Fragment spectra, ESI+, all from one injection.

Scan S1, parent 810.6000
> 184.049 27
> 625.553 2
> 626.582 11
> 627.569 14
> 630.759 3
> 749.782 9
> 750.640 83
> 751.554 100 <C43H78NO7P+•>
> 792.698 3
ID: Probably PC 38:4, C46H84NO8P, as [M+H]+. Observed at 20.8 min.

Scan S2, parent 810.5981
> 146.982 100 <C2H5NaO4P+>
> 184.074 7
> 265.253 2
> 467.254 5 <C23H41NaO6P+>
> 605.552 51 <C39H73O4+>
> 606.555 7
> 627.534 68
> 628.538 10
> 751.526 19 <C41H77NaO8P+ loss of C3H9N>
> 752.531 3
> 810.600 7 <precursor>
ID: Ion formula C44H86NNaO8P+; adduct and structure open. A better scan would help confirm this. Observed at 21.9 min.

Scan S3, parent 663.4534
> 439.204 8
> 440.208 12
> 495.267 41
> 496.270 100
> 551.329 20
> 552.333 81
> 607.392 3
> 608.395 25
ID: [M+H]+ of C42H63O4P, probably Tris(2,4-di-tert-butylphenyl)phosphate, CC(C)(C)c1ccc(OP(=O)(Oc2ccc(C(C)(C)C)cc2C(C)(C)C)Oc2ccc(C(C)(C)C)cc2C(C)(C)C)c(C(C)(C)C)c1. Observed at 21.0 min.

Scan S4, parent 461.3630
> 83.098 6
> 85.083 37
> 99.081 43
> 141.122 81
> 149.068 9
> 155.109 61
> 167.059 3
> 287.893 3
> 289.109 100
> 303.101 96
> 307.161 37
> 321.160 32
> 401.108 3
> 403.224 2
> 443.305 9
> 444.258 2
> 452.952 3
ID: Ion formula C29H49O4+; adduct and structure open. A better scan would help confirm this. Much of the strong signal is not assigned to this ion. Observed at 20.9 min.

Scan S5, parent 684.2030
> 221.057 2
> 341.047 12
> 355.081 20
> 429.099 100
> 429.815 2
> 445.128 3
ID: Likely siloxane background ion. A better scan would help confirm this. Observed at 21.6 min.

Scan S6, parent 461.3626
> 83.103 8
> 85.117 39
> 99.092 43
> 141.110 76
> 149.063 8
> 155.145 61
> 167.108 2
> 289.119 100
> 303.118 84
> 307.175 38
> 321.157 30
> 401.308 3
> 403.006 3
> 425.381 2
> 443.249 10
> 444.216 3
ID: Ion formula C29H49O4+; adduct and structure open. A better scan would help confirm this. Much of the strong signal is not assigned to this ion. Observed at 22.3 min.

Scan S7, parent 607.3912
> 383.142 3
> 439.204 25 <C26H32O4P+>
> 495.267 100 <C30H40O4P+>
> 551.329 25 <C34H48O4P+ loss of C4H8>
> 607.393 2 <precursor>
ID: Ion C38H56O4P+, likely [M+H]+ of C38H55O4P; structure open. Observed at 21.0 min.
Chance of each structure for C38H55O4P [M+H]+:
  CC(C)(C)c1ccc(OP(=O)(Oc2ccc(C(C)(C)C)cc2C(C)(C)C)Oc2ccc(C(C)(C)C)cc2C(C)(C)C)cc1 (in silico): 16%
  (2-tert-butylphenyl) bis(2,4-ditert-butylphenyl) phosphate, CC(C)(C)c1ccc(OP(=O)(Oc2ccccc2C(C)(C)C)Oc2ccc(C(C)(C)C)cc2C(C)(C)C)c(C(C)(C)C)c1: 4%
  not listed: 80%

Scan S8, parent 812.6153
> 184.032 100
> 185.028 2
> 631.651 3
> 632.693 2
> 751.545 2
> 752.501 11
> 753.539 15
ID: Tentatively the lipid PC 38:3 (C46H86NO8P, [M+H]+). A better scan would help confirm this. Observed at 20.8 min.

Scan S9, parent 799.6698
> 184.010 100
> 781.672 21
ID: Ion formula C46H92N2O6P+; adduct and structure open. A better scan would help confirm this. Observed at 22.5 min.

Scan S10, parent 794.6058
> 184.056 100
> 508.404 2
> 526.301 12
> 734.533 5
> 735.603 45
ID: Best ion formula, uncertain: C46H85NO7P+. Observed at 21.4 min.

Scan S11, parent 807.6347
> 146.982 10 <C2H5NaO4P+>
> 262.254 2
> 584.577 3
> 602.588 2
> 624.570 100 <C40H75NNaO2+>
> 748.562 33 <C42H80NNaO6P+ loss of C3H9N>
> 807.636 6 <precursor>
ID: Tentatively the lipid SM 40:2;O2 (C45H89N2O6P, [M+Na]+). Observed at 22.2 min.

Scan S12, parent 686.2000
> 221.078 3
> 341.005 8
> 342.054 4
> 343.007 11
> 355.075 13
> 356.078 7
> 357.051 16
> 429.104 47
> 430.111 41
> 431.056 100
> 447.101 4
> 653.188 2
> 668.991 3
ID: Likely siloxane background ion. A better scan would help confirm this. Observed at 21.6 min.

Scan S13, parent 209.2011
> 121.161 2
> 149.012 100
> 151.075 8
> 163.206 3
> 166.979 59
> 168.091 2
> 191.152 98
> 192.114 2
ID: Ion formula C13H25N2+; adduct and structure open. A better scan would help confirm this. Much of the strong signal is not assigned to this ion. Observed at 22.4 min.

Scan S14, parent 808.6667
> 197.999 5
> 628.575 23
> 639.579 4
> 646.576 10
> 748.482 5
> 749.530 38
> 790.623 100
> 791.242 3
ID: Best ion formula, uncertain: C48H90NO8+. A better scan would help confirm this. Much of the strong signal is not assigned to this ion. Observed at 22.4 min.

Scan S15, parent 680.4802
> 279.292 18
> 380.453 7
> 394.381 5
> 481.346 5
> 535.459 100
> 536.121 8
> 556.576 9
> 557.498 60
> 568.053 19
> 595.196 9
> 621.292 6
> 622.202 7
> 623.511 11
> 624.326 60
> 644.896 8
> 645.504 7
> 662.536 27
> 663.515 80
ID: Best ion formula, uncertain: C42H67NO4P+. Another ion of the same compound would help confirm this. Observed at 21.0 min.

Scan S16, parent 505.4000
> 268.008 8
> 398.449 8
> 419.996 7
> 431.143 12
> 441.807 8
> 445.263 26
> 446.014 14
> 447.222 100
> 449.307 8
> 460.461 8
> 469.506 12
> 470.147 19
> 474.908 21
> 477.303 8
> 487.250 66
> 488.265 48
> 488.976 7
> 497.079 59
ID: Best ion formula, uncertain: C30H53N2O4+. A better scan would help confirm this. Much of the strong signal is not assigned to this ion. Observed at 20.7 min.

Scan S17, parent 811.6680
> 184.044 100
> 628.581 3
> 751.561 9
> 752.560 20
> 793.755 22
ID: Ion C47H92N2O6P+, likely [M+H]+ of C47H91N2O6P; structure open. Class: Sphingolipids. A better scan would help confirm this. Observed at 22.1 min.

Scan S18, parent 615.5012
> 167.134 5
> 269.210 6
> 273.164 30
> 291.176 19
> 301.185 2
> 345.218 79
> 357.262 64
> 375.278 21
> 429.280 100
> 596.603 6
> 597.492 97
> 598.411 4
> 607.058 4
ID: Ion formula C36H71O5S+; adduct and structure open. A better scan would help confirm this. Observed at 22.3 min.

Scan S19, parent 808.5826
> 95.085 2
> 146.982 100 <C2H5NaO4P+>
> 263.238 2
> 465.238 7 <C23H39NaO6P+>
> 469.270 2
> 603.536 51 <C39H71O4+>
> 625.518 94
> 626.522 3
> 749.511 21 <C41H75NaO8P+ loss of C3H9N>
> 808.584 7 <precursor>
ID: Ion formula C44H84NNaO8P+; adduct and structure open. Observed at 20.7 min.

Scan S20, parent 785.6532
> 184.074 100 <C5H15NO4P+>
> 602.565 4
> 725.586 14 <C43H82O6P+ loss of C2H8N2>
> 726.583 39 <C42H81NO6P+ loss of C3H9N>
> 767.698 18
ID: Probably SM 40:2;O2, C45H89N2O6P, as [M+H]+. Observed at 21.9 min.

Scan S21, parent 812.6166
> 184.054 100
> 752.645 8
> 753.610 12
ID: Best ion formula, uncertain: C46H87NO8P+. A better scan would help confirm this. Observed at 21.7 min.

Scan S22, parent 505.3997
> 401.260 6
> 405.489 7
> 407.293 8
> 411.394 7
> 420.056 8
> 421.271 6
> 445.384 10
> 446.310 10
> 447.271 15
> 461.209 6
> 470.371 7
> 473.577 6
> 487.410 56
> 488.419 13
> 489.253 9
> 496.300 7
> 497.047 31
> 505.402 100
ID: Best ion formula, uncertain: C30H53N2O4+. A better scan would help confirm this. Observed at 22.3 min.

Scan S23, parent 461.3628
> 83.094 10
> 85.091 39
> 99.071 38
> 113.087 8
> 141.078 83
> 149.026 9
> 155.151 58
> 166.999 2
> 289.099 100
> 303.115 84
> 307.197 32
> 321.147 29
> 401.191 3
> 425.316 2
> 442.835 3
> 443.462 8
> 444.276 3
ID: Ion formula C29H49O4+; adduct and structure open. A better scan would help confirm this. Much of the strong signal is not assigned to this ion. Observed at 21.6 min.

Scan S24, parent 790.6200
> 184.046 100 <C4H10NO7+>
> 185.031 24
> 186.043 8
> 747.541 3
ID: Best ion formula, uncertain: C47H84NO8+. Observed at 21.8 min.

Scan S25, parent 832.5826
> 146.982 43 <C2H5NaO4P+>
> 341.305 7 <C21H41O3+>
> 489.239 6 <C25H39NaO6P+>
> 627.536 16 <C41H71O4+>
> 648.562 3
> 649.516 100
> 773.507 13
> 832.583 2 <precursor>
ID: Tentatively the lipid PC 38:4 (C46H84NO8P, [M+Na]+). Observed at 20.7 min.

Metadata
Organism: Homo sapiens
Mass spectrometer: LTQ Velos ETD
Study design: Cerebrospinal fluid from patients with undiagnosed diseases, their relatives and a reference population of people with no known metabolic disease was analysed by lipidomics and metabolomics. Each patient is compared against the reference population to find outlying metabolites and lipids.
Method: LC-MS/MS lipidomics, positive mode
Clinical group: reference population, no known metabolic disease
Material: cerebrospinal fluid
Data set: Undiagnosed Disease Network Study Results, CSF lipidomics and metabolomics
